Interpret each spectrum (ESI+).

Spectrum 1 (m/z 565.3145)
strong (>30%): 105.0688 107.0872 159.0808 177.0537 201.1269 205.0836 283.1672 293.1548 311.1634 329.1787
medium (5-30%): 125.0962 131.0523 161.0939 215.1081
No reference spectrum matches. No formula scored well. Small ions: 125.0962 C8H13O+, 105.0688 C8H9+. Eluted at 9.1 min.

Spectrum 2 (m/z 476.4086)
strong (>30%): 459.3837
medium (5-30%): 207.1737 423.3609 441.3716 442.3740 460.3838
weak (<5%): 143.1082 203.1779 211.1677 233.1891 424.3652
Ion C30H54NO3+, likely [M+NH4]+ of C30H50O3; structure open. Eluted at 9.0 min.

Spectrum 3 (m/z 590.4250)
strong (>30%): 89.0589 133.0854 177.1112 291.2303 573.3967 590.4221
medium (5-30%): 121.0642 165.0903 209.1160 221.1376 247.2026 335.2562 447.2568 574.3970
Tentatively CCCCCCCCCc1ccc(OCCOCCOCCOCCOCCOCCOCCOCCO)cc1 or a related isomer (C31H56O9, [M+NH4]+). Likely class: Phenol ethers. Eluted at 8.0 min.
Annotated peaks: 121.0642 = C8H9O+; 165.0903 = C10H13O2+; 209.1160 = C12H17O3+; 247.2026 = C17H27O+; 291.2303 = C19H31O2+; 447.2568 = C22H39O9+; 573.3967 = C31H57O9+ loss of NH3; 590.4221 = C31H60NO9+ precursor
Candidates for C31H56O9 [M+NH4]+, with the chance of each: 0.20 CCCCCCCCCc1ccc(OCCOCCOCCOCCOCCOCCOCCOCCO)cc1; 0.20 CCCCCCC(C)(C)c1ccc(OCCOCCOCCOCCOCCOCCOCCOCCO)cc1; 0.60 not listed

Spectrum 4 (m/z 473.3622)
strong (>30%): 109.0998 121.1010 175.1478 397.3102 437.3377 439.3575 455.3513 456.3539 457.3649 473.3635
medium (5-30%): 161.1310 187.1468 379.2988 421.3440
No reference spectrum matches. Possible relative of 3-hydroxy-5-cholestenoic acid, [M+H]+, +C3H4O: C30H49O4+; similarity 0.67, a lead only. Formula candidates: C30H49O4+ 0.89. If C30H49O4+: peaks explained: 455.3513 C30H47O3+, 437.3377 C30H45O2+, 397.3102 C27H41O2+, 379.2988 C27H39O+, 187.1468 C14H19+, 175.1478 C13H19+, 109.0998 C8H13+. Neutral losses: H2O to 455.3513. Eluted at 9.0 min.

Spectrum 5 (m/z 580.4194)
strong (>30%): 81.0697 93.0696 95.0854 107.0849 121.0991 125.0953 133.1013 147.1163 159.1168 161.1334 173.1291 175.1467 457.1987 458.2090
Ion formula probably C33H58NO7+. Eluted at 8.9 min.
Annotated peaks: 81.0697 = C6H9+; 93.0696 = C7H9+; 95.0854 = C7H11+; 107.0849 = C8H11+; 125.0953 = C8H13O+; 147.1163 = C11H15+; 159.1168 = C12H15+; 175.1467 = C13H19+

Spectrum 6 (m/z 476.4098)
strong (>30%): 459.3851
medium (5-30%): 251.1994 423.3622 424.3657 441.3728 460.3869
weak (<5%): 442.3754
Ion C30H54NO3+, likely [M+NH4]+ of C30H50O3; structure open. Eluted at 8.7 min.

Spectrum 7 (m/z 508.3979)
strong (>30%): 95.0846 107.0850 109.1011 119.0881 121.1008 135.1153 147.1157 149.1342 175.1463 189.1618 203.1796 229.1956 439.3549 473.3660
Ion formula probably C30H54NO5+. Eluted at 8.9 min.
Annotated peaks: 95.0846 = C7H11+; 107.0850 = C8H11+; 109.1011 = C8H13+; 135.1153 = C10H15+; 147.1157 = C11H15+; 175.1463 = C13H19+; 189.1618 = C14H21+; 203.1796 = C15H23+

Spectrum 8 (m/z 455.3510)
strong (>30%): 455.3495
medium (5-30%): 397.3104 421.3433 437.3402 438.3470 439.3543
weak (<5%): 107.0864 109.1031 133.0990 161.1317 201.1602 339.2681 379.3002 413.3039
Ion C30H47O3+, likely [M+H]+ of C30H46O3; structure open. Eluted at 8.5 min.
Annotated peaks: 339.2681 = C24H35O+; 397.3104 = C27H41O2+ loss of C3H6O; 413.3039 = C27H41O3+ loss of C3H6; 437.3402 = C30H45O2+ loss of H2O; 438.3470 = C30H46O2+•; 455.3495 = C30H47O3+ precursor

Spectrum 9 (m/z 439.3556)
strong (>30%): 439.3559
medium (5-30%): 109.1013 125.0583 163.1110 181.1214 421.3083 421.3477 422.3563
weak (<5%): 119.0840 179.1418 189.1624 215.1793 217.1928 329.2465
The ion is C30H47O2+. Eluted at 8.0 min.
Annotated peaks: 109.1013 = C8H13+; 119.0840 = C9H11+; 125.0583 = C7H9O2+; 163.1110 = C11H15O+; 179.1418 = C12H19O+; 181.1214 = C11H17O2+; 189.1624 = C14H21+; 215.1793 = C16H23+; 217.1928 = C16H25+; 329.2465 = C22H33O2+; 439.3559 = C30H47O2+ precursor

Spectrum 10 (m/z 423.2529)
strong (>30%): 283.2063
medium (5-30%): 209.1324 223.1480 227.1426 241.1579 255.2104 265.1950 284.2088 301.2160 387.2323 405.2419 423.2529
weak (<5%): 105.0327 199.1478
The ion is C27H35O4+. Eluted at 8.5 min.

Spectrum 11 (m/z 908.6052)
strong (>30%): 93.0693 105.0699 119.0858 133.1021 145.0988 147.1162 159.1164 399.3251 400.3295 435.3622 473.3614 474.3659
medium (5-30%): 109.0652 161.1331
Ion formula probably C50H86NO13+. Eluted at 8.7 min.
Annotated peaks: 93.0693 = C7H9+; 105.0699 = C8H9+; 109.0652 = C7H9O+; 119.0858 = C9H11+; 147.1162 = C11H15+; 159.1164 = C12H15+; 399.3251 = C27H43O2+; 400.3295 = C27H44O2+•; 435.3622 = C31H47O+; 473.3614 = C30H49O4+; 474.3659 = C30H50O4+•

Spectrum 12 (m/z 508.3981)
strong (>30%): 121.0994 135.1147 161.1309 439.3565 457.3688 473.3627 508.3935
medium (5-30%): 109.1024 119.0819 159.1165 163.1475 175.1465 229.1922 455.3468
Ion formula probably C30H54NO5+. This scan alone may not settle the call. Eluted at 8.3 min.

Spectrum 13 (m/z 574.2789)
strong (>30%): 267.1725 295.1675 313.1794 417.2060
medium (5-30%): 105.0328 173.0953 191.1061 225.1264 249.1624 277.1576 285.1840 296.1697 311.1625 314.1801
Tentatively Ingenol 3,20-dibenzoate, CC1=CC23C(=O)C(C=C(COC(=O)c4ccccc4)C(O)C2(O)C1OC(=O)c1ccccc1)C1C(CC3C)C1(C)C or a related isomer (C34H36O7, [M+NH4]+). Eluted at 8.8 min.
Annotated peaks: 105.0328 = C7H5O+; 173.0953 = C12H13O+; 191.1061 = C12H15O2+; 225.1264 = C16H17O+; 249.1624 = C19H21+; 267.1725 = C19H23O+; 277.1576 = C20H21O+; 285.1840 = C19H25O2+; 295.1675 = C20H23O2+; 311.1625 = C20H23O3+; 313.1794 = C20H25O3+; 417.2060 = C27H29O4+
Candidates for C34H36O7 [M+NH4]+, with the chance of each: 0.11 Ingenol 3,20-dibenzoate, CC1=CC23C(=O)C(C=C(COC(=O)c4ccccc4)C(O)C2(O)C1OC(=O)c1ccccc1)C1C(CC3C)C1(C)C; 0.89 not listed

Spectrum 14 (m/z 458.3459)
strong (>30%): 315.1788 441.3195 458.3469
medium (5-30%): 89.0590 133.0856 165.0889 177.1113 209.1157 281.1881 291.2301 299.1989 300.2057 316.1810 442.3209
Tentatively CCCCCCC(C)(C)c1ccc(OCCOCCOCCOCCOCCO)cc1 or a related isomer (C25H44O6, [M+NH4]+). Eluted at 8.0 min.
Annotated peaks: 209.1157 = C12H17O3+; 315.1788 = C16H27O6+; 441.3195 = C25H45O6+ loss of NH3; 458.3469 = C25H48NO6+ precursor
Candidates for C25H44O6 [M+NH4]+, with the chance of each: 0.30 CCCCCCC(C)(C)c1ccc(OCCOCCOCCOCCOCCO)cc1; 0.06 CCCCCCCCCc1ccc(OCCOCCOCCOCCOCCO)cc1; 0.04 CCC(C)CCC(CC)c1ccc(OCCOCCOCCOCCOCCO)cc1; 0.04 CCCCCC(C)(CC)c1ccc(OCCOCCOCCOCCOCCO)cc1; 0.56 not listed

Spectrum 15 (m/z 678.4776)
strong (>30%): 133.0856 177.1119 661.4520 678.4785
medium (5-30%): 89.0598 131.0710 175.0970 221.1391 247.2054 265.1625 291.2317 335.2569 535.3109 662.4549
Ion formula probably C35H68NO11+. Eluted at 8.0 min.
Annotated peaks: 89.0598 = C4H9O2+; 175.0970 = C11H13NO+•; 177.1119 = C8H17O4+; 221.1391 = C13H19NO2+•; 247.2054 = C17H27O+; 265.1625 = C12H25O6+; 291.2317 = C19H31O2+; 335.2569 = C21H35O3+; 535.3109 = C26H47O11+; 661.4520 = C35H65O11+ loss of NH3; 678.4785 = C35H68NO11+ precursor

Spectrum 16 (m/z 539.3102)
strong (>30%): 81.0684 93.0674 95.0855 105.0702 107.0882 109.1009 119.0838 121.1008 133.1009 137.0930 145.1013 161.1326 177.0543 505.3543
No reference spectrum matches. No formula scored well. Small ions: 145.1013 C11H13+, 109.1009 C8H13+, 105.0702 C8H9+, 95.0855 C7H11+. Eluted at 8.2 min.

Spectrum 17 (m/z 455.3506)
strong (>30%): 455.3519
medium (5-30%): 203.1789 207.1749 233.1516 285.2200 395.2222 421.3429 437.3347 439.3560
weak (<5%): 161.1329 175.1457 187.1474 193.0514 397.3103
The ion is C30H47O3+. Eluted at 8.2 min.

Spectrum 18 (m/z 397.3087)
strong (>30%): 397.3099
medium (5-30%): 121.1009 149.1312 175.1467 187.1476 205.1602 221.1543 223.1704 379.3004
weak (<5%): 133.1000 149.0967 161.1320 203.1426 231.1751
The ion is C27H41O2+. This scan alone may not settle the call. Eluted at 8.9 min.

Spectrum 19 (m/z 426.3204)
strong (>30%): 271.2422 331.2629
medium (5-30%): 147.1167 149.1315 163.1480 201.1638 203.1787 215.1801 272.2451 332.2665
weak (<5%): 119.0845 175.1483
Ion C24H44NO5+, likely [M+NH4]+ of C24H40O5; structure open. Some main peaks are unassigned, so the spectrum may be mixed. Eluted at 8.1 min.

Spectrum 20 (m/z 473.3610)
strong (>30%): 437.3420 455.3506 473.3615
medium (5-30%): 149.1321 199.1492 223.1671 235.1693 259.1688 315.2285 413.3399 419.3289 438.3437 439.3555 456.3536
Ion C30H49O4+, likely [M+H]+ of C30H48O4; structure open. This scan alone may not settle the call. Eluted at 8.5 min.
Annotated peaks: 223.1671 = C14H23O2+; 235.1693 = C15H23O2+; 259.1688 = C17H23O2+; 315.2285 = C21H31O2+; 413.3399 = C28H45O2+ loss of C2H4O2; 419.3289 = C30H43O+ loss of 3 H2O; 455.3506 = C30H47O3+ loss of H2O; 473.3615 = C30H49O4+ precursor

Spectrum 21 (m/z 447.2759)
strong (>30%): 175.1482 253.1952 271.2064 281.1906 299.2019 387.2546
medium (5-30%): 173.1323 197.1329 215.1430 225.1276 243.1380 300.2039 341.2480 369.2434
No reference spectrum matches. No formula scored well. Neutral losses: C2H4O2 to 387.2546. Small ions: 173.1323 C13H17+. Eluted at 8.0 min.

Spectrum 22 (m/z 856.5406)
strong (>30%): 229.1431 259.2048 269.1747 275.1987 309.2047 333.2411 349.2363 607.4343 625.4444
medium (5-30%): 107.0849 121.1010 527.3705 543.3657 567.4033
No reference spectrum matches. No formula scored well. Small ions: 107.0849 C8H11+. Eluted at 8.1 min.

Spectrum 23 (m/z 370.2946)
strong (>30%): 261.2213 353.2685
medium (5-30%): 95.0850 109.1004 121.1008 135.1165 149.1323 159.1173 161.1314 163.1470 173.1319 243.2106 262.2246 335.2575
Ion C21H40NO4+, likely [M+NH4]+ of C21H36O4; structure open. Eluted at 8.1 min.
Annotated peaks: 95.0850 = C7H11+; 109.1004 = C8H13+; 135.1165 = C10H15+; 163.1470 = C12H19+; 173.1319 = C13H17+; 243.2106 = C18H27+; 261.2213 = C18H29O+; 335.2575 = C21H35O3+ loss of H2O + NH3; 353.2685 = C21H37O4+ loss of NH3

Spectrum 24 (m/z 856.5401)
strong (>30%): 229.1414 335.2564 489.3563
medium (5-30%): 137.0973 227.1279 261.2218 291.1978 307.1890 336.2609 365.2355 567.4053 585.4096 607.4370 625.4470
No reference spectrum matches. No formula scored well. Eluted at 8.9 min.

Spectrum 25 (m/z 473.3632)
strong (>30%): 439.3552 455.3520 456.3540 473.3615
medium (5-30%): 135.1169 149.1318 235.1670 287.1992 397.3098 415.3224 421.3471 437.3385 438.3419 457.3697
The ion is C30H49O4+. Eluted at 9.1 min.

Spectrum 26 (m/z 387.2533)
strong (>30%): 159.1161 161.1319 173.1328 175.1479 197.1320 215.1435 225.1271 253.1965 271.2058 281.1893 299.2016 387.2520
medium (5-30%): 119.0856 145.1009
The ion is C24H35O4+. Eluted at 8.0 min.
Annotated peaks: 119.0856 = C9H11+; 145.1009 = C11H13+; 159.1161 = C12H15+; 175.1479 = C13H19+; 197.1320 = C15H17+; 225.1271 = C16H17O+; 271.2058 = C19H27O+; 281.1893 = C20H25O+; 387.2520 = C24H35O4+ precursor

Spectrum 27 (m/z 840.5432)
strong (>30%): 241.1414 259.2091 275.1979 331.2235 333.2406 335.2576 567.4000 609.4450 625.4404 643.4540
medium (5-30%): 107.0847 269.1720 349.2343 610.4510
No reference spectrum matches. No formula scored well. Small ions: 107.0847 C8H11+. Eluted at 9.1 min.

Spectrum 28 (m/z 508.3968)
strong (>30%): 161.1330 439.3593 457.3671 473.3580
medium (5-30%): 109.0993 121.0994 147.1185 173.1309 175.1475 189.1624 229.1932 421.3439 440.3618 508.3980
Ion C30H54NO5+, likely [M+NH4]+ of C30H50O5; structure open. Eluted at 8.3 min.

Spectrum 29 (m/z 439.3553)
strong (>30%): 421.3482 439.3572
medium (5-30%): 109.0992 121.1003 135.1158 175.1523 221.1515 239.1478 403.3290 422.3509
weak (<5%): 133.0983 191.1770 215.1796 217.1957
The ion is C30H47O2+. This scan alone may not settle the call. Eluted at 8.9 min.

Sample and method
Organism or sample type: Euphorbia lathyris
Instrument: Maxis II q-TOF
Preparation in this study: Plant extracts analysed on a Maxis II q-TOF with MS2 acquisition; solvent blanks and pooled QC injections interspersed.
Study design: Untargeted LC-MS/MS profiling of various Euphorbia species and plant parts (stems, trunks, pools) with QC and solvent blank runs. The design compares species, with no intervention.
Data set: Various plant parts
